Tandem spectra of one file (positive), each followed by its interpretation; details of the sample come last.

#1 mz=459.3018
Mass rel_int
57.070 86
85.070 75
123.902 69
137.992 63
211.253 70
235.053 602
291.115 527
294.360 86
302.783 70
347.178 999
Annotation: Ion C28H44O3P+, likely [M+H]+ of C28H43O3P; structure open. Class: Benzene and substituted derivatives. Elutes at 178 s.
Peak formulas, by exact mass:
  57.070 C4H9+
  235.053 C12H12O3P+
  291.115 C16H20O3P+ loss of C12H24
  347.178 C20H28O3P+ loss of C8H16
Chance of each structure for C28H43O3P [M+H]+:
  bis(2,4-ditert-butylphenyl) hydrogen phosphite, CC(C)(C)c1ccc(OP(O)Oc2ccc(C(C)(C)C)cc2C(C)(C)C)c(C(C)(C)C)c1, p=0.29
  bis(3,5-ditert-butylphenyl) hydrogen phosphite, CC(C)(C)c1cc(OP(O)Oc2cc(C(C)(C)C)cc(C(C)(C)C)c2)cc(C(C)(C)C)c1, p=0.03
  bis(3,4-ditert-butylphenyl) hydrogen phosphite, CC(C)(C)c1ccc(OP(O)Oc2ccc(C(C)(C)C)c(C(C)(C)C)c2)cc1C(C)(C)C, p=0.03
  not listed, p=0.65

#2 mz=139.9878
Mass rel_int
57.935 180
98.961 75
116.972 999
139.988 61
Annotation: Reads as inorganic or metal-containing ion. Elutes at 179 s.

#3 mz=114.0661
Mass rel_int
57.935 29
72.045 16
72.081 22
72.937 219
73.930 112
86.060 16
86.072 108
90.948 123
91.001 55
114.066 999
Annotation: Ion formula C4H8N3O+; adduct and structure open. Elutes at 180 s.

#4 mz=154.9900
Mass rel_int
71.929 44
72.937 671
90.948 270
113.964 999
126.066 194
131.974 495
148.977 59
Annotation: Reads as inorganic or metal-containing ion. Elutes at 181 s.

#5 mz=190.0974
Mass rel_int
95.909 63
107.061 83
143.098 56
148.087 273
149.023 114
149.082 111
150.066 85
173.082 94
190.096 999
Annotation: Ion C10H12N3O+, likely [M+H]+ of C10H11N3O; structure open. Elutes at 181 s.
Peak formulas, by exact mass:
  107.061 C6H7N2+ loss of C4H5NO
  148.087 C8H10N3+ loss of C2H2O
  150.066 C7H8N3O+ loss of C3H4
  190.096 C10H12N3O+ precursor
Chance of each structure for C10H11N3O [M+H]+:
  2-(4-aminophenyl)-5-methyl-4H-pyrazol-3-one, CC1=NN(c2ccc(N)cc2)C(=O)C1, p=0.10
  not listed, p=0.90

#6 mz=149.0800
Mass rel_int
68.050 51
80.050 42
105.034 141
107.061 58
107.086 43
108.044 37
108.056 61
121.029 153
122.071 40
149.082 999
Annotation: Fragments with one fitting formula: 80.050 C5H6N+, 68.050 C4H6N+. Elutes at 183 s.

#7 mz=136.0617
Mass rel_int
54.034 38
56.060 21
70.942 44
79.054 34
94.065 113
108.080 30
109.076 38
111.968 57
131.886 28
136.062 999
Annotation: Ion formula probably C5H6N5+. Elutes at 185 s.

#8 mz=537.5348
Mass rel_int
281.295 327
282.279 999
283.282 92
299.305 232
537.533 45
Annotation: [M+H]+ of C34H68N2O2; a weak lead is N-[2-(hexadecanoylamino)ethyl]hexadecanamide, CCCCCCCCCCCCCCCC(=O)NCCNC(=O)CCCCCCCCCCCCCCC or something close to it. Class: Fatty Acyls. Elutes at 186 s.
Peak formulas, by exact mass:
  281.295 C18H37N2+
  282.279 C18H36NO+
  299.305 C18H39N2O+
  537.533 C34H69N2O2+ precursor
Chance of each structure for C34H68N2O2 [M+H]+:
  N-[2-(hexadecanoylamino)ethyl]hexadecanamide, CCCCCCCCCCCCCCCC(=O)NCCNC(=O)CCCCCCCCCCCCCCC, p=0.40
  not listed, p=0.60

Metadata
Mass spectrometer: Q Exactive
This injection: run type: blank
Study: ABX 3D Mouse Plates 22-28
Keywords: 3DMouse
